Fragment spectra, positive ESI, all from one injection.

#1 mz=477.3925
135.0805;6 "C9H11O+", 207.0955;5, 225.1113;100 "C12H17O4+", 226.1124;21, 307.1069;11, 309.1135;7, 385.1420;5, 435.1645;5, 475.3424;9, 477.3907;66 "C30H53O4+ precursor"
Tentative composition C30H53O4+. This scan alone may not settle the call. RT 9.1 min.

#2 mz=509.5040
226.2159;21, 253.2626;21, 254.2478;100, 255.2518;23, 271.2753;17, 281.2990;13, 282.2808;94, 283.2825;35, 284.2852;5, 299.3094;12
Composition C32H65N2O2+; not identified further. This scan alone may not settle the call. RT 9.2 min.

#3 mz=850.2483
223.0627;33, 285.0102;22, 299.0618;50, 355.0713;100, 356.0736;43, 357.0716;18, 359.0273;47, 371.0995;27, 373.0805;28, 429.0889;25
Reads as siloxane background ion. RT 9.2 min.

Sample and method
MS platform: maXis
Material: lithocholic acid standard
Method: positive ESI, C18, maXis qTOF
Run type: standard
Dataset: BileAcid - AnimalExtracts 88 positive
MassIVE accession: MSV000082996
